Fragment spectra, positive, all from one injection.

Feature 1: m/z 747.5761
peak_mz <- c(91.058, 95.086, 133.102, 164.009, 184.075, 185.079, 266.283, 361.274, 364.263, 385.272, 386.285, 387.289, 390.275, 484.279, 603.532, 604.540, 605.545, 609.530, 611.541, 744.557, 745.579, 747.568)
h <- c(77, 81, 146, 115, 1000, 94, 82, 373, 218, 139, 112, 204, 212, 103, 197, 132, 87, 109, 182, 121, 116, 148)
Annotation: By mass alone: 133.102 C10H13+, 95.086 C7H11+. Retention 6.8 min.

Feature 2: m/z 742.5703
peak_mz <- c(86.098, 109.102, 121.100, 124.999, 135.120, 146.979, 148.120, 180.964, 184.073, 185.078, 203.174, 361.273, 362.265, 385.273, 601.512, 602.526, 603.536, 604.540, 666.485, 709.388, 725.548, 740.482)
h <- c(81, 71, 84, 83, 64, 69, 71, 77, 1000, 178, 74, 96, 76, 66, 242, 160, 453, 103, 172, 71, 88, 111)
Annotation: Tentatively the lipid PC O-34:3 (C42H80NO7P, [M+H]+). (p = 0.64). Retention 6.8 min.
Assigned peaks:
- 725.548 C42H78O7P+ (loss of NH3)
- 603.536 C39H71O4+ (loss of C3H10NO3P)
- 602.526 C35H73NO4P+ (loss of C7H8O3)
- 361.273 C23H37O3+
- 184.073 C5H15NO4P+
- 124.999 C2H6O4P+
- 121.100 C9H13+
- 109.102 C8H13+
- 86.098 C5H12N+

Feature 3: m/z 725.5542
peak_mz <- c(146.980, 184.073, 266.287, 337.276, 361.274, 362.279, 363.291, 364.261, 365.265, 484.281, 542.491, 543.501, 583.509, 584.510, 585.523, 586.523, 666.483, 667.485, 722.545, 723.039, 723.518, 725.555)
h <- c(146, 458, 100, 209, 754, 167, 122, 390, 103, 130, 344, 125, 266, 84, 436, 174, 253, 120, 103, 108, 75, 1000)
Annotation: Probably SM 36:4;O2, C41H77N2O6P, as [M+H]+. (p = 0.74). Retention 6.8 min.
Assigned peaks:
- 725.555 precursor
- 666.483 C38H69NO6P+ (loss of C3H9N)
- 542.491 C36H64NO2+ (loss of C5H14NO4P)
- 484.281 C25H43NO6P+
- 184.073 C5H15NO4P+

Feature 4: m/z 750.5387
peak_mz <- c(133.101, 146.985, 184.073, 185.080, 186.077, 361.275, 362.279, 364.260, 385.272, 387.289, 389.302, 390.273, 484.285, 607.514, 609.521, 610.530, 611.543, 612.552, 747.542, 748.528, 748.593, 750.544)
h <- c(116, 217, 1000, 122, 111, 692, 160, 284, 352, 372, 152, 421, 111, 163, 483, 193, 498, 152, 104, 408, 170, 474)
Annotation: Best ion formula, uncertain: C43H77NO7P+. (p = 0.64). Retention 6.8 min.
Assigned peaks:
- 750.544 precursor
- 611.543 C41H71O3+ (loss of C2H6NO4P)
- 610.530 C37H73NO3P+ (loss of C6H4O4)
- 484.285 C25H43NO6P+
- 387.289 C25H39O3+
- 364.260 C18H39NO4P+
- 361.275 C23H37O3+
- 185.080 C9H13O4+
- 184.073 C5H15NO4P+
- 146.985 C4H4O4P+
- 133.101 C10H13+

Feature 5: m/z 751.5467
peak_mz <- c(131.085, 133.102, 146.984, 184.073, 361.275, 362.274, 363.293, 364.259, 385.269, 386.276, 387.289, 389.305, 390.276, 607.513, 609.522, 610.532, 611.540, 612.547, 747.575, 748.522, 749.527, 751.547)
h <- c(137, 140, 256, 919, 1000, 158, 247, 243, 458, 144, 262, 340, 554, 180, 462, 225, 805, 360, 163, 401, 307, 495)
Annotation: Best ion formula, uncertain: C43H77NO7P+. The selected precursor is its M+1 isotope peak. (p = 0.82). Retention 6.9 min.

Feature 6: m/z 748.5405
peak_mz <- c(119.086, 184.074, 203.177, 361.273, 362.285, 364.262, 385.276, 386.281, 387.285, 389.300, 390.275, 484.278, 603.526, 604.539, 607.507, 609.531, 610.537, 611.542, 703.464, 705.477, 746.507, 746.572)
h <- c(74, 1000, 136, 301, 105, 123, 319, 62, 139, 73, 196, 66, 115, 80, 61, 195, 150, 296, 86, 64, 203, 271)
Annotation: By mass alone: 119.086 C9H11+. Retention 6.9 min.

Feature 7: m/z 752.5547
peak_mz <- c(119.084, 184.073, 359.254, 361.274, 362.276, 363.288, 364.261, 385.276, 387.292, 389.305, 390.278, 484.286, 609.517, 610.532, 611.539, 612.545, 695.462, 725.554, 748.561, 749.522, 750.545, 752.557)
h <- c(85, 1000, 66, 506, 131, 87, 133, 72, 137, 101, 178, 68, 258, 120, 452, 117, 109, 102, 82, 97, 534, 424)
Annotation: Best ion formula, uncertain: C43H79NO7P+. (p = 0.55). Retention 6.9 min.
Assigned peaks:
- 752.557 precursor
- 725.554 C42H78O7P+ (loss of HCN)
- 611.539 C41H71O3+ (loss of C2H8NO4P)
- 610.532 C37H73NO3P+ (loss of C6H6O4)
- 484.286 C25H43NO6P+
- 389.305 C25H41O3+
- 387.292 C25H39O3+
- 363.288 C23H39O3+
- 361.274 C23H37O3+
- 184.073 C5H15NO4P+

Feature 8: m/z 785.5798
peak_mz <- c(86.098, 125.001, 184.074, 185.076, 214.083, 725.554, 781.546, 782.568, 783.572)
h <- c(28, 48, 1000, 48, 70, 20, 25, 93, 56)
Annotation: Best ion formula, uncertain: C43H82N2O8P+. Another ion of the same compound would help confirm this. (p = 0.61). Retention 6.9 min.
Assigned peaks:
- 214.083 C6H17NO5P+
- 184.074 C5H15NO4P+
- 125.001 C2H6O4P+

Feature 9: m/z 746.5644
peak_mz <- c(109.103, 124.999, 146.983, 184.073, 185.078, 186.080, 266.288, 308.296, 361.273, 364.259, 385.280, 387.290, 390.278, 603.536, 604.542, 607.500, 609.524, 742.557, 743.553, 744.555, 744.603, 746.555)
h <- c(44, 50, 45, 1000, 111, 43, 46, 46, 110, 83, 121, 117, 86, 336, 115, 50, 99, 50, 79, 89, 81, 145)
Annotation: Ion C41H81NO8P+, likely [M+H]+ of C41H80NO8P; structure open. Likely class: Glycerophospholipids. (p = 0.74). Retention 6.9 min.
Assigned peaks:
- 609.524 C34H74O6P+ (loss of C7H7NO2)
- 603.536 C39H71O4+ (loss of C2H10NO4P)
- 387.290 C25H39O3+
- 364.259 C18H39NO4P+
- 361.273 C23H37O3+
- 308.296 C20H38NO+
- 184.073 C5H15NO4P+
- 124.999 C2H6O4P+

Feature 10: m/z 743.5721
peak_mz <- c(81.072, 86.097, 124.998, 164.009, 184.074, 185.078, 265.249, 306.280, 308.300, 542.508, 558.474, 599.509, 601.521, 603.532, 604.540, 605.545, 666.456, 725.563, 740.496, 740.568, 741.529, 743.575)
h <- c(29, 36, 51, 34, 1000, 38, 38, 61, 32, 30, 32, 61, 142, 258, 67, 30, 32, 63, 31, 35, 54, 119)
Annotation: Tentatively the lipid PC O-34:3 (C42H80NO7P, [M+H]+). The selected precursor is its M+1 isotope peak. (p = 0.61). Retention 6.9 min.

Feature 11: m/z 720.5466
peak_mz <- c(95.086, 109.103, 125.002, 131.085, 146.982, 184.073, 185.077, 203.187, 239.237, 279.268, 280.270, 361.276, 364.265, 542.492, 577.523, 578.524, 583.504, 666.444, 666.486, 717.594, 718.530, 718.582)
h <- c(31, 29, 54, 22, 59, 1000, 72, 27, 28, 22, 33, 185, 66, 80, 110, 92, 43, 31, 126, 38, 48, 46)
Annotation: Ion C39H79NO8P+, likely [M+H]+ of C39H78NO8P; structure open. (p = 0.77). Retention 6.9 min.
Assigned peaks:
- 578.524 C33H73NO4P+ (loss of C6H6O4)
- 577.523 C37H69O4+ (loss of C2H10NO4P)
- 542.492 C36H64NO2+ (loss of C3H15O6P)
- 364.265 C25H34NO+
- 361.276 C23H37O3+
- 184.073 C5H15NO4P+

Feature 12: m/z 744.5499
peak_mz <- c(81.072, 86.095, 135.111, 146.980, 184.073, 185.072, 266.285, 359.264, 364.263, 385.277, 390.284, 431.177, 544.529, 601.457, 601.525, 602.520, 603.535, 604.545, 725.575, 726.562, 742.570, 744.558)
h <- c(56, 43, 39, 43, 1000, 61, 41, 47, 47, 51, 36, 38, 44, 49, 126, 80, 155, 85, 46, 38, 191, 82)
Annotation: Best ion formula, uncertain: C41H79NO8P+. Likely class: Glycerophospholipids. (p = 0.74). Retention 6.9 min.
Assigned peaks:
- 744.558 precursor
- 604.545 C35H75NO4P+ (loss of C6H4O4)
- 603.535 C39H71O4+ (loss of C2H8NO4P)
- 601.457 C34H66O6P+ (loss of C7H13NO2)
- 544.529 C33H70NO4+
- 266.285 C18H36N+
- 184.073 C5H15NO4P+

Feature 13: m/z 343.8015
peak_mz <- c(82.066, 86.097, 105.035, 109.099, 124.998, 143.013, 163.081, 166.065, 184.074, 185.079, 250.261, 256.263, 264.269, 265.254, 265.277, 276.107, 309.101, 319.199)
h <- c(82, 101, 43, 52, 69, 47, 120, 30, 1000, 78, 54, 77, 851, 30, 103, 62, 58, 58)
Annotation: By mass alone: 86.097 C5H12N+, 82.066 C5H8N+. Retention 7.1 min.

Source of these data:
Instrument: impact
Sample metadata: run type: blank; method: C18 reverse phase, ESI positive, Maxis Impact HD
Title: Malawi Legume Study
